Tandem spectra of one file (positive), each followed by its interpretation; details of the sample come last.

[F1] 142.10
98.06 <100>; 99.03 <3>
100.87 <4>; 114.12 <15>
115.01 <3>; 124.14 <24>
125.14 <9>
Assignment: Ion formula probably C6H12N3O+. This scan alone may not settle the call. tR 815 s. CE 35.

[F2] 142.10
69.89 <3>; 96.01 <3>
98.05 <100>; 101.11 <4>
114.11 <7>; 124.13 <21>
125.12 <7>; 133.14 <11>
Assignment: Ion formula probably C6H12N3O+. (p = 0.67). tR 818 s. CE 35.

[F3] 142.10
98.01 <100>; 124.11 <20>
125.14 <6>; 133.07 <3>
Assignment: Ion formula probably C6H12N3O+. This scan alone may not settle the call. tR 820 s. CE 35.

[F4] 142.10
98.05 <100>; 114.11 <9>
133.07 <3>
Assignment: Composition C6H12N3O+; not identified further. This scan alone may not settle the call. tR 822 s. CE 35.

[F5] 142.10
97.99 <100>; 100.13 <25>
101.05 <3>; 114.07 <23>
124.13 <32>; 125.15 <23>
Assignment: Composition C6H12N3O+; not identified further. This scan alone may not settle the call. tR 823 s. CE 35.

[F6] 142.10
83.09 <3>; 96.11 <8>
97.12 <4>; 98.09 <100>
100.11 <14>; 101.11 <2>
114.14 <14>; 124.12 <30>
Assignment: Composition C6H12N3O+; not identified further. This scan alone may not settle the call. tR 825 s. CE 35.

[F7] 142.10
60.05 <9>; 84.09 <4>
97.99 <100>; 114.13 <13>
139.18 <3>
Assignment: Composition C6H12N3O+; not identified further. This scan alone may not settle the call. tR 827 s. CE 35.

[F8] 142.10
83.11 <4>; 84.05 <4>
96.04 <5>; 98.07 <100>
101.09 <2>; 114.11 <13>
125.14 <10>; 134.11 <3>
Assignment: Ion C6H12N3O+, likely [M+H]+ of C6H11N3O; structure open. This scan alone may not settle the call. (p = 0.84). tR 831 s. CE 35.
Candidates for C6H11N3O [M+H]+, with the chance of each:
0.09 Histidinol, NC(CO)Cc1c[nH]cn1
0.03 2-(5-amino-3-methylpyrazol-1-yl)ethanol, Cc1cc(N)n(CCO)n1
0.88 not listed

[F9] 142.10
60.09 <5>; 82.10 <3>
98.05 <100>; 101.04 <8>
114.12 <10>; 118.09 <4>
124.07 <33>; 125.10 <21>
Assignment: Ion formula probably C6H12N3O+. This scan alone may not settle the call. tR 833 s. CE 35.

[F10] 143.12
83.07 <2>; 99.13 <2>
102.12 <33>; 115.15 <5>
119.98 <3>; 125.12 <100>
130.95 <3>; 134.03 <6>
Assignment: Ion formula probably C7H15N2O+. tR 834 s. CE 35.

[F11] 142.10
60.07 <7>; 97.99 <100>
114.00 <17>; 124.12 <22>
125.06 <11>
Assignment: Ion formula probably C6H12N3O+. This scan alone may not settle the call. tR 835 s. CE 35.

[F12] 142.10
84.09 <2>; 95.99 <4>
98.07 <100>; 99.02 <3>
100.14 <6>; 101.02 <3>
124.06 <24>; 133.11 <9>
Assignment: Ion C6H12N3O+, likely [M+H]+ of C6H11N3O; structure open. This scan alone may not settle the call. (p = 0.85). tR 837 s. CE 35.
Candidates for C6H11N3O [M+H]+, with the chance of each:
0.09 Histidinol, NC(CO)Cc1c[nH]cn1
0.03 2-(5-amino-3-methylpyrazol-1-yl)ethanol, Cc1cc(N)n(CCO)n1
0.88 not listed

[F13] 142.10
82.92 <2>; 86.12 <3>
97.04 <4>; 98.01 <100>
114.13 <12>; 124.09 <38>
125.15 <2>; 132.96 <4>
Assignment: Ion formula probably C6H12N3O+. This scan alone may not settle the call. tR 839 s. CE 35.

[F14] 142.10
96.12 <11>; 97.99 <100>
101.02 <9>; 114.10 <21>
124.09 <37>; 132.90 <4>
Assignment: Ion formula probably C6H12N3O+. This scan alone may not settle the call. tR 841 s. CE 35.

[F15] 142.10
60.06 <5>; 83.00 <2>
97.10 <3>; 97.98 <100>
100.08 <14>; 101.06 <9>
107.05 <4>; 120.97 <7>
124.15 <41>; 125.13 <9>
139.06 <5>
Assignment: Ion formula probably C6H12N3O+. This scan alone may not settle the call. tR 843 s. CE 35.

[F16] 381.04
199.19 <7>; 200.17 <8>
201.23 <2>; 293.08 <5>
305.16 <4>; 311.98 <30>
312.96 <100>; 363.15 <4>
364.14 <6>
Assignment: Likely inorganic or metal-containing ion. This scan alone may not settle the call. (p = 0.78). tR 844 s. CE 35.

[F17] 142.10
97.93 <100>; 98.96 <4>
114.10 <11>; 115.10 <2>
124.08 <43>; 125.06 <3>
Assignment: Ion formula probably C6H12N3O+. This scan alone may not settle the call. tR 845 s. CE 35.

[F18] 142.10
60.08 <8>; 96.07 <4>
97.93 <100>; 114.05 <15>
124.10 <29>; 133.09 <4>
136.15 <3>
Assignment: Ion formula probably C6H12N3O+. This scan alone may not settle the call. tR 847 s. CE 35.

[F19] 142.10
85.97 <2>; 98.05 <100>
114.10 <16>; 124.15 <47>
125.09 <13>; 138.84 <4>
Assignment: Ion formula probably C6H12N3O+. This scan alone may not settle the call. tR 849 s. CE 35.

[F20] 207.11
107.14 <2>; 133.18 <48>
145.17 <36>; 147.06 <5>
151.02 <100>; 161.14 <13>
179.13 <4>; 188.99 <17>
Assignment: Ion formula probably C11H15N2O2+. This ion alone may not settle the call. tR 851 s. CE 35.

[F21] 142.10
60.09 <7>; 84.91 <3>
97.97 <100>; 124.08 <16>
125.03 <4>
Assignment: Ion formula probably C6H12N3O+. This scan alone may not settle the call. tR 851 s. CE 35.

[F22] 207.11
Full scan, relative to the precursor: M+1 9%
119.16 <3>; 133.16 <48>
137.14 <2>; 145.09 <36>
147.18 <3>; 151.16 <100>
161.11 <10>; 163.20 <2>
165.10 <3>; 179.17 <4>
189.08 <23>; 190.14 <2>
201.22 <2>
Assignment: Composition C11H15N2O2+; not identified further. This ion alone may not settle the call. tR 853 s. CE 35.

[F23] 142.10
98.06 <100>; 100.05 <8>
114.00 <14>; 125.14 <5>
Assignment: Ion formula probably C6H12N3O+. This scan alone may not settle the call. tR 854 s. CE 35.

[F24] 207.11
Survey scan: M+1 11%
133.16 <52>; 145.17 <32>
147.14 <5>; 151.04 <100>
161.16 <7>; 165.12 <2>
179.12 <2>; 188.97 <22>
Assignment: Ion formula probably C11H15N2O2+. This ion alone may not settle the call. tR 855 s. CE 35.

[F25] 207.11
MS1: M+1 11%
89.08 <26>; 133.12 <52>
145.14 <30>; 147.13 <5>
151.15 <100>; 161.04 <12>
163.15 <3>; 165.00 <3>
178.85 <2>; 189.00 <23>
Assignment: Ion formula probably C11H15N2O2+. This ion alone may not settle the call. tR 857 s. CE 35.

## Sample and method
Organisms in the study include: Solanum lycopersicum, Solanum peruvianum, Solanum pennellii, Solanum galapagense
Instrument: LTQ-FT (Thermo Fisher Scientific)
Sample metadata: cultivar: LA1777; organism: Solanum habrochaites; tissue: fruit
Project: Comparison of fruit metabolites among tomato varieties 2
Repository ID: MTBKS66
